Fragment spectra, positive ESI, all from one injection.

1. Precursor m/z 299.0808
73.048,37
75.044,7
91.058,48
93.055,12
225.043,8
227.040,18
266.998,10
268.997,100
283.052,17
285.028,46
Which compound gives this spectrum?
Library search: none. Formula: undetermined. Elutes at 4 s.

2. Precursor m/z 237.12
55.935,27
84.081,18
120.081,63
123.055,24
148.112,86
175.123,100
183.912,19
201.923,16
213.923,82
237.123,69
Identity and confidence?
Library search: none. Formula: undetermined. Elutes at 45 s.

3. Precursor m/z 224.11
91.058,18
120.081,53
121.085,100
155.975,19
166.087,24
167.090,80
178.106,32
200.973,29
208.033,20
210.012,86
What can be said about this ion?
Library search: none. Formula: undetermined. Elutes at 50 s.

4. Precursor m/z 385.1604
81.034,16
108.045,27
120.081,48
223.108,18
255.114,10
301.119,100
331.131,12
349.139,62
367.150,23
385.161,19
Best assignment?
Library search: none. Formula: undetermined. Elutes at 53 s.

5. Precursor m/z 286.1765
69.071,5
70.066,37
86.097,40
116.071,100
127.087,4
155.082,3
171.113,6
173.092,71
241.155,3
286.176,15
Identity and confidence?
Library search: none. Formula: undetermined. Elutes at 89 s.

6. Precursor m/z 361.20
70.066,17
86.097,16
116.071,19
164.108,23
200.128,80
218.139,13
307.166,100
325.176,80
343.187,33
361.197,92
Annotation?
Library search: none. Formula: undetermined. Elutes at 90 s.

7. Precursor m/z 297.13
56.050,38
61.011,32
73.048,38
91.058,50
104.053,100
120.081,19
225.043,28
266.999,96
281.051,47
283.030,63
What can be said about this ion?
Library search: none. Formula: undetermined. Elutes at 117 s.

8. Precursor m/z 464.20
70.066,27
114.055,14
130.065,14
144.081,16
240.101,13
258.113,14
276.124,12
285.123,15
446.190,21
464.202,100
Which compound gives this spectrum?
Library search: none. Formula: undetermined. Elutes at 121 s.

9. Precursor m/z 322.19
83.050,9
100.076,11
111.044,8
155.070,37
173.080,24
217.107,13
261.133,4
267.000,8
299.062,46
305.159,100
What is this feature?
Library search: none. Formula: undetermined. Elutes at 150 s.

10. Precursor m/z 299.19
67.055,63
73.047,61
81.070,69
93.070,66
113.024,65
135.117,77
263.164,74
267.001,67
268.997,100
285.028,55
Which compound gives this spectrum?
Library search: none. Formula: undetermined. Elutes at 163 s.

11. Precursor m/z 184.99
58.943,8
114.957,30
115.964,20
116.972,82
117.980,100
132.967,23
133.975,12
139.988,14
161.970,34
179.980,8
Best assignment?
Likely inorganic or metal-containing ion. (p = 0.80). Elutes at 175 s.

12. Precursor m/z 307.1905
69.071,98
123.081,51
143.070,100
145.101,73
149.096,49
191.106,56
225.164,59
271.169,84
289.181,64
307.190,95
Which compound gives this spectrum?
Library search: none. Formula: undetermined. Elutes at 180 s.

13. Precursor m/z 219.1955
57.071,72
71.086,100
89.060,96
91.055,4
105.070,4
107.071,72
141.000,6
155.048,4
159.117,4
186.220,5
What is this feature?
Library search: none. Formula: undetermined. Elutes at 238 s.

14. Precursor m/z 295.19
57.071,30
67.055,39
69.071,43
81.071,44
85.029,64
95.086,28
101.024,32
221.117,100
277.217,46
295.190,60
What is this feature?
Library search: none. Formula: undetermined. Elutes at 240 s.

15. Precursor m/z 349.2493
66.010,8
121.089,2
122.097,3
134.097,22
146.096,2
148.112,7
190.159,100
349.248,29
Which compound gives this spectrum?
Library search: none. Formula: undetermined. Elutes at 253 s.

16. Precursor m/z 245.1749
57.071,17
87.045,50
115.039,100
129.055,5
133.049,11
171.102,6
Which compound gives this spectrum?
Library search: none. Formula: undetermined. Elutes at 270 s.

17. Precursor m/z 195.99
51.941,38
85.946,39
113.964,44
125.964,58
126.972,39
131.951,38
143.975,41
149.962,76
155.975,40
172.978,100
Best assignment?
Likely inorganic or metal-containing ion. (p = 0.80). Elutes at 305 s.

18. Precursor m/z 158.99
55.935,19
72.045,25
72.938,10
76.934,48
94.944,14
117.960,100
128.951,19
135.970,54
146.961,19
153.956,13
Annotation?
Likely inorganic or metal-containing ion. (p = 0.80). Elutes at 360 s.

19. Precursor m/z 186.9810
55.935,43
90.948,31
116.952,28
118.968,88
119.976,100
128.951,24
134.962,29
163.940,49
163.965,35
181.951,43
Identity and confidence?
Likely inorganic or metal-containing ion. (p = 0.80). Elutes at 495 s.

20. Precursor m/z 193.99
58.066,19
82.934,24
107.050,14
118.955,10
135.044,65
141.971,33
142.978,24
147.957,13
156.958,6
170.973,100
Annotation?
Likely inorganic or metal-containing ion. (p = 0.80). Elutes at 510 s.

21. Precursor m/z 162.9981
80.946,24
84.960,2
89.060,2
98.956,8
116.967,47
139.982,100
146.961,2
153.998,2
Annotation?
Likely inorganic or metal-containing ion. (p = 0.80). Elutes at 512 s.

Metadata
Source: Cladosporium herbarum
Mass spectrometer: Q Exactive Plus
Preparation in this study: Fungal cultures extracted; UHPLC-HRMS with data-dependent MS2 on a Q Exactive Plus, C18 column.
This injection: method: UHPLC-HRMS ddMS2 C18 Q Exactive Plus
Dataset: environmental fungi dataset 01
Repository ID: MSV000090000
